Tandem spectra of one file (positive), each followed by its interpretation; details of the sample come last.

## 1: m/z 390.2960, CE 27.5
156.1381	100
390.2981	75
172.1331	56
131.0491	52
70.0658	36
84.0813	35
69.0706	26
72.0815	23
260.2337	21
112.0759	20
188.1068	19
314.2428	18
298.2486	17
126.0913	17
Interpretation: Fragments with one fitting formula: 172.1331 C9H18NO2+, 156.1381 C9H18NO+, 126.0913 C7H12NO+, 112.0759 C6H10NO+, 84.0813 C5H10N+. Possible markers: 84.0813 (lysine or pipecolate immonium).

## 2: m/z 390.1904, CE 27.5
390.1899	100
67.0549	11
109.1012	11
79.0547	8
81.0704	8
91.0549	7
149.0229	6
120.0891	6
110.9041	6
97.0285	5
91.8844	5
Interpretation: Best ion formula, uncertain: C21H28NO6+. (p = 0.76).
Annotated peaks: 67.0549 C5H7+; 79.0547 C6H7+; 81.0704 C6H9+; 91.0549 C7H7+; 97.0285 C5H5O2+; 109.1012 C8H13+; 149.0229 C8H5O3+; 390.1899 precursor

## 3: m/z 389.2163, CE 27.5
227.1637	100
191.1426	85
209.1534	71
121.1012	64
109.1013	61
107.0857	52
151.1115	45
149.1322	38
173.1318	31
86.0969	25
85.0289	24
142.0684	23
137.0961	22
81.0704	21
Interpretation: Mass differences fit C6H10O5 to 227.1637, C6H12O6 to 209.1534. Fragments with one fitting formula: 151.1115 C10H15O+, 149.1322 C11H17+, 137.0961 C9H13O+, 121.1012 C9H13+, 109.1013 C8H13+, 107.0857 C8H11+, 86.0969 C5H12N+, 85.0289 C4H5O2+, 81.0704 C6H9+. Possible markers: 86.0969 (leucine or isoleucine immonium).

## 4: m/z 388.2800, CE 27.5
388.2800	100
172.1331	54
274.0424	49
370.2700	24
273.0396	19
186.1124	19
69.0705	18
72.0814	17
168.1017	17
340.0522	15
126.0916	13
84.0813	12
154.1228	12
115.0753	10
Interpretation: Mass differences fit H2O to 370.2700. Fragments with one fitting formula: 172.1331 C9H18NO2+, 154.1228 C9H16NO+, 126.0916 C7H12NO+, 115.0753 C6H11O2+, 84.0813 C5H10N+. Possible markers: 84.0813 (lysine or pipecolate immonium).

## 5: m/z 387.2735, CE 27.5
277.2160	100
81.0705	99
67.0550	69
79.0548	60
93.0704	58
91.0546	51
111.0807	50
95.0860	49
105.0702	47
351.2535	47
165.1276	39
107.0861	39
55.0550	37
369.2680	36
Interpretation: Mass differences fit 2 H2O to 351.2535. Fragments with one fitting formula: 165.1276 C11H17O+, 111.0807 C7H11O+, 107.0861 C8H11+, 105.0702 C8H9+, 95.0860 C7H11+, 93.0704 C7H9+, 91.0546 C7H7+, 79.0548 C6H7+. Possible markers: 91.0546 (benzyl or tropylium).

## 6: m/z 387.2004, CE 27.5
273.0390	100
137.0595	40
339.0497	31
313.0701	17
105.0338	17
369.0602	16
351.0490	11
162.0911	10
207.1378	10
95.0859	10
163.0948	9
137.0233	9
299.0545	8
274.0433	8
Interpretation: Mass differences fit C6H12O6 to 207.1378. Fragments with one fitting formula: 162.0911 C10H12NO+, 95.0859 C7H11+.

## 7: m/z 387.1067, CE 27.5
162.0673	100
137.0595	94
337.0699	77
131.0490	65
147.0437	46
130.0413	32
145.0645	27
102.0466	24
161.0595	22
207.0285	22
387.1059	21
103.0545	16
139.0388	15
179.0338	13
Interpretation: [M+H]+ of C20H18O8; a weak lead is Cleomiscosin B, COc1cc(C2Oc3c(c(OC)cc4ccc(=O)oc34)OC2CO)ccc1O or something close to it. Likely class: Coumarinolignans. (p = 0.53).
Annotated peaks: 102.0466 C8H6+•; 103.0545 C8H7+; 130.0413 C9H6O+•; 131.0490 C9H7O+; 137.0595 C8H9O2+; 139.0388 C7H7O3+; 145.0645 C10H9O+; 147.0437 C9H7O2+; 161.0595 C10H9O2+; 162.0673 C10H10O2+•; 179.0338 C9H7O4+; 207.0285 C10H7O5+ loss of C10H12O3; 387.1059 precursor
Ranked candidates for C20H18O8 [M+H]+: Cleomiscosin B, COc1cc(C2Oc3c(c(OC)cc4ccc(=O)oc34)OC2CO)ccc1O (0.39); Cleomiscosin A, COc1cc(C2Oc3c(OC)cc4ccc(=O)oc4c3OC2CO)ccc1O (0.35); something else (0.26)

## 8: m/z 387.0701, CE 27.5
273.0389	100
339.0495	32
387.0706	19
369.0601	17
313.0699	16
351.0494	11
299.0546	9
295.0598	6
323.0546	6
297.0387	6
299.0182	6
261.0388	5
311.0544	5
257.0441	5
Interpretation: Composition C19H15O9+; not identified further. Likely class: Benzopyrans. (p = 1.00).
Annotated peaks: 257.0441 C14H9O5+ loss of C5H6O4; 261.0388 C13H9O6+ loss of C6H6O3; 273.0389 C14H9O6+ loss of C5H6O3; 295.0598 C17H11O5+ loss of C2H4O4; 299.0546 C16H11O6+ loss of C3H4O3; 323.0546 C18H11O6+ loss of CH2O2 + H2O; 339.0495 C18H11O7+ loss of CH4O2; 351.0494 C19H11O7+ loss of 2 H2O; 369.0601 C19H13O8+ loss of H2O; 387.0706 precursor
Ranked candidates: Mangiferin, O=c1c2cc(O)c(O)cc2oc2cc(O)c(C3OC(CO)C(O)C(O)C3O)c(O)c12 as [M+H-2H2O]+ (0.24); O=c1c2cc(O)c(O)cc2oc2cc3c(c(O)c12)C1OC(CO)(C=CC1O)O3 as [M+H]+ (in silico) (0.03); something else (0.73)

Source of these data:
Species named by the depositors: Bombax ceiba
Acquired on: Q Exactive
Study: Reference metabolome of Bombax ceiba, several tissues, redundant spectra removed
